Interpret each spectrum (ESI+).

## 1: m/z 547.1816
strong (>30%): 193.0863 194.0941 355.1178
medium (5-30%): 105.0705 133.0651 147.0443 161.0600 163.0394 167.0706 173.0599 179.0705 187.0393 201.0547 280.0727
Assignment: Ion C27H31O12+, likely [M+H]+ of C27H30O12; structure open. Collision energy 27.5.
Peak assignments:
105.0705: C8H9+
133.0651: C9H9O+
147.0443: C9H7O2+
161.0600: C10H9O2+
163.0394: C9H7O3+
167.0706: C9H11O3+
173.0599: C11H9O2+
179.0705: C10H11O3+
187.0393: C11H7O3+
193.0863: C11H13O3+
194.0941: C11H14O3+•
201.0547: C12H9O3+
355.1178: C20H19O6+

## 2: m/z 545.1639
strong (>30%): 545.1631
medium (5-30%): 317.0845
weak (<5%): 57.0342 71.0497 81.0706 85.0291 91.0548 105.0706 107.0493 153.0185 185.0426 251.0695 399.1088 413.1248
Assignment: Ion C25H30NaO12+, likely [M+Na]+ of C25H30O12; structure open. Collision energy 27.5.
Peak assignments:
57.0342: C3H5O+
71.0497: C4H7O+
81.0706: C6H9+
85.0291: C4H5O2+
91.0548: C7H7+
105.0706: C8H9+
107.0493: C7H7O+
153.0185: C7H5O4+
185.0426: C6H10NaO5+
317.0845: C11H18NaO9+
399.1088: C21H19O8+
413.1248: C22H21O8+
545.1631: precursor

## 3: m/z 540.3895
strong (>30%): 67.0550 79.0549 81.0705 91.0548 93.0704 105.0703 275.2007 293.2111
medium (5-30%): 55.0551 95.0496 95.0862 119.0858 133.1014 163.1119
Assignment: Best ion formula, uncertain: C30H54NO7+. Collision energy 27.5.
Peak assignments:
55.0551: C4H7+
67.0550: C5H7+
79.0549: C6H7+
81.0705: C6H9+
91.0548: C7H7+
93.0704: C7H9+
95.0496: C6H7O+
95.0862: C7H11+
105.0703: C8H9+
119.0858: C9H11+
133.1014: C10H13+
163.1119: C11H15O+
275.2007: C18H27O2+
293.2111: C18H29O3+

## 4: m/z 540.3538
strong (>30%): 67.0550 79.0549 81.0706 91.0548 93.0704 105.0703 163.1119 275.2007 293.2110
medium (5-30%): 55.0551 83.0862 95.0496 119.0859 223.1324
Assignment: Best ion formula, uncertain: C29H50NO8+. Collision energy 27.5.
Peak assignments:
55.0551: C4H7+
67.0550: C5H7+
79.0549: C6H7+
81.0706: C6H9+
83.0862: C6H11+
91.0548: C7H7+
93.0704: C7H9+
95.0496: C6H7O+
105.0703: C8H9+
119.0859: C9H11+
163.1119: C11H15O+
223.1324: C13H19O3+
275.2007: C18H27O2+
293.2110: C18H29O3+

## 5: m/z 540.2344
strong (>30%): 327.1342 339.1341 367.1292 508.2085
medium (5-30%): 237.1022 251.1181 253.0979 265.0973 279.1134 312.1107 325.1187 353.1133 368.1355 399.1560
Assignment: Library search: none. Ranked ion formulas (unconfirmed): C28H34N3O8+, score 0.37. Precursor loses CH4O to 508.2085. Collision energy 27.5.

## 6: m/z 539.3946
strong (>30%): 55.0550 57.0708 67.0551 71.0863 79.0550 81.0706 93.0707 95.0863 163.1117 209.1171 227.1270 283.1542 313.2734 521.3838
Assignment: Best ion formula, uncertain: C31H55O7+. Collision energy 27.5.
Peak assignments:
55.0550: C4H7+
57.0708: C4H9+
67.0551: C5H7+
71.0863: C5H11+
79.0550: C6H7+
81.0706: C6H9+
93.0707: C7H9+
95.0863: C7H11+
163.1117: C11H15O+
209.1171: C12H17O3+
283.1542: C15H23O5+
313.2734: C19H37O3+
521.3838: C31H53O6+ (H2O lost)

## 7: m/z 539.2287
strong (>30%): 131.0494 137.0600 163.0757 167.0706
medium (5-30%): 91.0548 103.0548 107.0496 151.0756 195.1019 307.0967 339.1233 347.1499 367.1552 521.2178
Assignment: Best ion formula, uncertain: C30H35O9+. Collision energy 27.5.
Peak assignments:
91.0548: C7H7+
103.0548: C8H7+
107.0496: C7H7O+
131.0494: C9H7O+
137.0600: C8H9O2+
151.0756: C9H11O2+
163.0757: C10H11O2+
167.0706: C9H11O3+
195.1019: C11H15O3+
307.0967: C19H15O4+
339.1233: C20H19O5+
347.1499: C19H23O6+
367.1552: C22H23O5+
521.2178: C30H33O8+ (H2O lost)

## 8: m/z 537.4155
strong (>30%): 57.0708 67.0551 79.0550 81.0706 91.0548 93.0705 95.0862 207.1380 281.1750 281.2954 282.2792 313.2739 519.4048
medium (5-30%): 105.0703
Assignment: Best ion formula, uncertain: C32H57O6+. Collision energy 27.5.
Peak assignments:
57.0708: C4H9+
67.0551: C5H7+
79.0550: C6H7+
81.0706: C6H9+
91.0548: C7H7+
93.0705: C7H9+
95.0862: C7H11+
105.0703: C8H9+
207.1380: C13H19O2+
281.1750: C16H25O4+
313.2739: C19H37O3+
519.4048: C32H55O5+ (H2O lost)

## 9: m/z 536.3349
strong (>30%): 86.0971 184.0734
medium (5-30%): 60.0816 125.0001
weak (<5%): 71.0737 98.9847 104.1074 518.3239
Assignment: Ion C26H51NO8P+, likely [M+H]+ of C26H50NO8P; structure open. Collision energy 27.5.
Peak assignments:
60.0816: C3H10N+
86.0971: C5H12N+
125.0001: C2H6O4P+
184.0734: C5H15NO4P+
518.3239: C26H49NO7P+ (H2O lost)

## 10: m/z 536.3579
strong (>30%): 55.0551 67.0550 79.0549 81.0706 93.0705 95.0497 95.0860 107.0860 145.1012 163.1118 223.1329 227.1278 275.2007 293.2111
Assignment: Best ion formula, uncertain: C30H50NO7+. This spectrum alone may not be enough to confirm it. Collision energy 27.5.
Peak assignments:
55.0551: C4H7+
67.0550: C5H7+
79.0549: C6H7+
81.0706: C6H9+
93.0705: C7H9+
95.0497: C6H7O+
95.0860: C7H11+
107.0860: C8H11+
145.1012: C11H13+
163.1118: C11H15O+
223.1329: C13H19O3+
227.1278: C12H19O4+
275.2007: C18H27O2+
293.2111: C18H29O3+

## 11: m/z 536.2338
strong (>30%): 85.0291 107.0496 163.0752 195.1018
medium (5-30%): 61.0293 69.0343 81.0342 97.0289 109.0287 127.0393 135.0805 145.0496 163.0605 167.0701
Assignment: Tentatively C=CCc1cc(OC)c(OC2OC(COC3OC(CO)C(O)C(O)C3O)C(O)C(O)C2O)c(OC)c1 or a related isomer (C23H34O13, [M+NH4]+). Collision energy 27.5.
Peak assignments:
61.0293: C2H5O2+
69.0343: C4H5O+
81.0342: C5H5O+
85.0291: C4H5O2+
97.0289: C5H5O2+
107.0496: C7H7O+
109.0287: C6H5O2+
127.0393: C6H7O3+
135.0805: C9H11O+
145.0496: C6H9O4+
163.0605: C6H11O5+
163.0752: C10H11O2+
167.0701: C9H11O3+
195.1018: C11H15O3+
Ranked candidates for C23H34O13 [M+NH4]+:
C=CCc1cc(OC)c(OC2OC(COC3OC(CO)C(O)C(O)C3O)C(O)C(O)C2O)c(OC)c1, p=0.23
not listed, p=0.77

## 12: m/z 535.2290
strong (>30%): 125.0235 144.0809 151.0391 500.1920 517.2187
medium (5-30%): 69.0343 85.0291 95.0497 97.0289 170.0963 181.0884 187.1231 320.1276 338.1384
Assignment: Best ion formula, uncertain: C26H35N2O10+. Collision energy 27.5.
Peak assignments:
69.0343: C4H5O+
85.0291: C4H5O2+
95.0497: C6H7O+
97.0289: C5H5O2+
125.0235: C6H5O3+
144.0809: C10H10N+
151.0391: C8H7O3+
170.0963: C12H12N+
181.0884: C13H11N+•
187.1231: C12H15N2+
338.1384: C20H20NO4+
500.1920: C26H30NO9+ (H2O + NH3 lost)
517.2187: C26H33N2O9+ (H2O lost)

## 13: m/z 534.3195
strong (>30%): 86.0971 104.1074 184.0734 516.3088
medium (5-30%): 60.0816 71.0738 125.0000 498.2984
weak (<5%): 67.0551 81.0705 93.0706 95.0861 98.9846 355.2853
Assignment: Probably PC 18:2, C26H48NO8P, as [M+H]+. Collision energy 27.5.
Peak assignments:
60.0816: C3H10N+
81.0705: C6H9+
86.0971: C5H12N+
104.1074: C5H14NO+
125.0000: C2H6O4P+
184.0734: C5H15NO4P+
355.2853: C21H39O4+
498.2984: C26H45NO6P+ (2 H2O lost)
516.3088: C26H47NO7P+ (H2O lost)

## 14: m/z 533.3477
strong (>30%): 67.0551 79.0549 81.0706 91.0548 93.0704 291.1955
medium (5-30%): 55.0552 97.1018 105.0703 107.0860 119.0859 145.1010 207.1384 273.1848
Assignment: Best ion formula, uncertain: C31H49O7+. Collision energy 27.5.
Peak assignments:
55.0552: C4H7+
67.0551: C5H7+
79.0549: C6H7+
81.0706: C6H9+
91.0548: C7H7+
93.0704: C7H9+
97.1018: C7H13+
105.0703: C8H9+
107.0860: C8H11+
119.0859: C9H11+
145.1010: C11H13+
207.1384: C13H19O2+
273.1848: C18H25O2+
291.1955: C18H27O3+

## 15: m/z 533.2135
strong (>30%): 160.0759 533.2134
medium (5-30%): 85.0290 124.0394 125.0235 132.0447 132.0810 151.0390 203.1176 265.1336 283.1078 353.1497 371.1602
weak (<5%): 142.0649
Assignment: Best ion formula, uncertain: C26H33N2O10+. Collision energy 27.5.
Peak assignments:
85.0290: C4H5O2+
124.0394: C6H6NO2+
125.0235: C6H5O3+
132.0447: C8H6NO+
132.0810: C9H10N+
142.0649: C10H8N+
151.0390: C8H7O3+
160.0759: C10H10NO+
203.1176: C12H15N2O+
265.1336: C17H17N2O+
283.1078: C16H15N2O3+
353.1497: C20H21N2O4+
371.1602: C20H23N2O5+
533.2134: precursor

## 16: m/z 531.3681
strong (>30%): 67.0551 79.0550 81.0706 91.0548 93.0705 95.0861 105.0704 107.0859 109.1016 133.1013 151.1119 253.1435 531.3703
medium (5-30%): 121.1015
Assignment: Ion C32H51O6+, likely [M+H]+ of C32H50O6; structure open. Collision energy 27.5.
Peak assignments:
67.0551: C5H7+
79.0550: C6H7+
81.0706: C6H9+
91.0548: C7H7+
93.0705: C7H9+
95.0861: C7H11+
105.0704: C8H9+
107.0859: C8H11+
109.1016: C8H13+
121.1015: C9H13+
133.1013: C10H13+
151.1119: C10H15O+
253.1435: C14H21O4+
531.3703: precursor

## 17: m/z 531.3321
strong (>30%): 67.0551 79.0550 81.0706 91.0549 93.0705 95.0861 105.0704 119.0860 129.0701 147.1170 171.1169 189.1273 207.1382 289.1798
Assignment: Best ion formula, uncertain: C31H47O7+. Collision energy 27.5.
Peak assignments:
67.0551: C5H7+
79.0550: C6H7+
81.0706: C6H9+
91.0549: C7H7+
93.0705: C7H9+
95.0861: C7H11+
105.0704: C8H9+
119.0860: C9H11+
129.0701: C10H9+
147.1170: C11H15+
171.1169: C13H15+
189.1273: C13H17O+
207.1382: C13H19O2+
289.1798: C18H25O3+

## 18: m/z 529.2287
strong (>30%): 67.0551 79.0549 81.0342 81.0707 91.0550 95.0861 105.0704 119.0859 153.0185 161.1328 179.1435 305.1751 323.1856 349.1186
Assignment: Best ion formula, uncertain: C25H37O12+. Collision energy 27.5.
Peak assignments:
67.0551: C5H7+
79.0549: C6H7+
81.0342: C5H5O+
81.0707: C6H9+
91.0550: C7H7+
95.0861: C7H11+
105.0704: C8H9+
119.0859: C9H11+
153.0185: C7H5O4+
161.1328: C12H17+
179.1435: C12H19O+
305.1751: C18H25O4+
323.1856: C18H27O5+

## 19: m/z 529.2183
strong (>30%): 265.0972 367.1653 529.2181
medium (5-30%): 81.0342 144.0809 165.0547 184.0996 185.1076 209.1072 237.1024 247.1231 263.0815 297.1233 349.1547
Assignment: Tentatively 3,4-dehydro-strictosidine, C=CC1C(OC2OC(CO)C(O)C(O)C2O)OC=C(C(=O)OC)C1CC1=NCCc2c1[nH]c1ccccc21 or a related isomer (C27H32N2O9, [M+H]+). Collision energy 27.5.
Peak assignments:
81.0342: C5H5O+
144.0809: C10H10N+
165.0547: C9H9O3+
184.0996: C12H12N2+•
185.1076: C12H13N2+
209.1072: C14H13N2+
237.1024: C15H13N2O+
247.1231: C17H15N2+
263.0815: C16H11N2O2+
265.0972: C16H13N2O2+
297.1233: C17H17N2O3+
349.1547: C21H21N2O3+
367.1653: C21H23N2O4+
529.2181: precursor
Ranked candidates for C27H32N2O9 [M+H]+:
3,4-dehydro-strictosidine, C=CC1C(OC2OC(CO)C(O)C(O)C2O)OC=C(C(=O)OC)C1CC1=NCCc2c1[nH]c1ccccc21, p=0.65
C=CC1C(OC2OC(CO)C(O)C(O)C2O)OC2C(C(=O)OC)C1CC1=c3[nH]c4ccccc4c3=CCN12, p=0.12
not listed, p=0.23

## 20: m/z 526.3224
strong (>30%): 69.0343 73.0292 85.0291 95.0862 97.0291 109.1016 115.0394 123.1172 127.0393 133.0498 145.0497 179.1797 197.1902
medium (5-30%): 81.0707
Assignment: Tentatively CC(O)CCC1C(C)CC(OC2OC(COC3OCC(O)(CO)C3O)C(O)C(O)C2O)CC1(C)C or a related isomer (C24H44O11, [M+NH4]+). Collision energy 27.5.
Peak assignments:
69.0343: C4H5O+
73.0292: C3H5O2+
81.0707: C6H9+
85.0291: C4H5O2+
95.0862: C7H11+
97.0291: C5H5O2+
109.1016: C8H13+
115.0394: C5H7O3+
123.1172: C9H15+
127.0393: C6H7O3+
133.0498: C5H9O4+
145.0497: C6H9O4+
179.1797: C13H23+
197.1902: C13H25O+

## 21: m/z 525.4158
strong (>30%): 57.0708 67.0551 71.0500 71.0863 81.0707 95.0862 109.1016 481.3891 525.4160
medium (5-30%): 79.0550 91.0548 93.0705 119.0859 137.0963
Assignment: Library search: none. No formula scored well. By mass alone: 137.0963 C9H13O+, 119.0859 C9H11+, 109.1016 C8H13+, 95.0862 C7H11+, 93.0705 C7H9+, 91.0548 C7H7+, 79.0550 C6H7+. Commonly read as 91.0548 (benzyl or tropylium), though other structures fit. Collision energy 27.5.

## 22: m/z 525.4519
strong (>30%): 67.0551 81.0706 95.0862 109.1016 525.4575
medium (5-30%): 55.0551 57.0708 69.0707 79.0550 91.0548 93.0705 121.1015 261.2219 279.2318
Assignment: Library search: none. No formula scored well. By mass alone: 121.1015 C9H13+, 109.1016 C8H13+, 95.0862 C7H11+, 93.0705 C7H9+, 91.0548 C7H7+, 81.0706 C6H9+, 79.0550 C6H7+. Commonly read as 91.0548 (benzyl or tropylium), though other structures fit. Collision energy 27.5.

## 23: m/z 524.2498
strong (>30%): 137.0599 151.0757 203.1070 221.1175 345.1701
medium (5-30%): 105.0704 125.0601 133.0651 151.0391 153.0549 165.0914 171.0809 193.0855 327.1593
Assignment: Tentatively COc1cc(C2OC(c3ccc(OC4OC(CO)C(O)C(O)C4O)c(OC)c3)C(C)C2C)ccc1O or a related isomer (C26H34O10, [M+NH4]+). Likely class: Lignan glycosides. Collision energy 27.5.
Peak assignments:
105.0704: C8H9+
125.0601: C7H9O2+
133.0651: C9H9O+
137.0599: C8H9O2+
151.0391: C8H7O3+
151.0757: C9H11O2+
153.0549: C8H9O3+
165.0914: C10H13O2+
171.0809: C12H11O+
193.0855: C11H13O3+
203.1070: C13H15O2+
221.1175: C13H17O3+
327.1593: C20H23O4+
345.1701: C20H25O5+
Ranked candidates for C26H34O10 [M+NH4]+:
COc1cc(C2OC(c3ccc(OC4OC(CO)C(O)C(O)C4O)c(OC)c3)C(C)C2C)ccc1O, p=0.27
not listed, p=0.73

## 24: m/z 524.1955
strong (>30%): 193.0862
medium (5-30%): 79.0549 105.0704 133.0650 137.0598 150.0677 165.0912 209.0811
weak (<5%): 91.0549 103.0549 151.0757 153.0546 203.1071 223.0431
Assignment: Best ion formula, uncertain: C25H34NO9S+. Collision energy 27.5.
Peak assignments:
79.0549: C6H7+
91.0549: C7H7+
103.0549: C8H7+
105.0704: C8H9+
133.0650: C9H9O+
137.0598: C8H9O2+
151.0757: C9H11O2+
165.0912: C10H13O2+
193.0862: C11H13O3+
209.0811: C11H13O4+

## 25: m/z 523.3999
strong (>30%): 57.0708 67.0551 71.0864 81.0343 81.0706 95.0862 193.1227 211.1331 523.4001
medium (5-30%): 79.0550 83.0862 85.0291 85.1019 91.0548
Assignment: Best ion formula, uncertain: C31H55O6+. Collision energy 27.5.
Peak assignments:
57.0708: C4H9+
67.0551: C5H7+
71.0864: C5H11+
79.0550: C6H7+
81.0343: C5H5O+
81.0706: C6H9+
83.0862: C6H11+
85.0291: C4H5O2+
85.1019: C6H13+
91.0548: C7H7+
95.0862: C7H11+
193.1227: C12H17O2+
211.1331: C12H19O3+
523.4001: precursor

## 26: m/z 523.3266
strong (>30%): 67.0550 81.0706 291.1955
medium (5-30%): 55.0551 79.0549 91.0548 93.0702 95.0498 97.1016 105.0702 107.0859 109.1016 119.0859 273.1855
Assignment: Best ion formula, uncertain: C29H47O8+. Collision energy 27.5.
Peak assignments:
55.0551: C4H7+
67.0550: C5H7+
79.0549: C6H7+
81.0706: C6H9+
91.0548: C7H7+
93.0702: C7H9+
95.0498: C6H7O+
97.1016: C7H13+
105.0702: C8H9+
107.0859: C8H11+
109.1016: C8H13+
119.0859: C9H11+
273.1855: C18H25O2+
291.1955: C18H27O3+

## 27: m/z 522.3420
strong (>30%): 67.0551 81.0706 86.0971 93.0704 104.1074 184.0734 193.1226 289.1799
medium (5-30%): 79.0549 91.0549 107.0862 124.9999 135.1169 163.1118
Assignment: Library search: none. Ranked ion formulas (unconfirmed): C29H48NO7+, score 0.69. If C29H48NO7+: fragment formulas: 289.1799 C18H25O3+, 193.1226 C12H17O2+, 163.1118 C11H15O+, 135.1169 C10H15+, 107.0862 C8H11+, 104.1074 C5H14NO+, 93.0704 C7H9+, 91.0549 C7H7+, 86.0971 C5H12N+, 81.0706 C6H9+, 79.0549 C6H7+, 67.0551 C5H7+. Collision energy 27.5.

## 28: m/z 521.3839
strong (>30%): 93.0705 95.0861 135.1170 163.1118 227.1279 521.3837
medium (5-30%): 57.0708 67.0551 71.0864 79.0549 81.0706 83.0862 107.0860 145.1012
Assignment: Best ion formula, uncertain: C31H53O6+. Collision energy 27.5.
Peak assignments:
57.0708: C4H9+
67.0551: C5H7+
71.0864: C5H11+
79.0549: C6H7+
81.0706: C6H9+
83.0862: C6H11+
93.0705: C7H9+
95.0861: C7H11+
107.0860: C8H11+
135.1170: C10H15+
145.1012: C11H13+
163.1118: C11H15O+
227.1279: C12H19O4+
521.3837: precursor

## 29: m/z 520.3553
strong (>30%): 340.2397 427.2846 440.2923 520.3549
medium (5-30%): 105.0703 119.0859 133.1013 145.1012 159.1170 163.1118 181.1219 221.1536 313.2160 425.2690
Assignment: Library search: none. Ranked ion formulas (unconfirmed): C30H51NO4P+, score 0.30. By mass alone: 163.1118 C11H15O+, 159.1170 C12H15+, 145.1012 C11H13+, 133.1013 C10H13+, 119.0859 C9H11+, 105.0703 C8H9+. Collision energy 27.5.

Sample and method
Source given for the study: Nyssa sinensis
Instrument: Q Exactive
Title: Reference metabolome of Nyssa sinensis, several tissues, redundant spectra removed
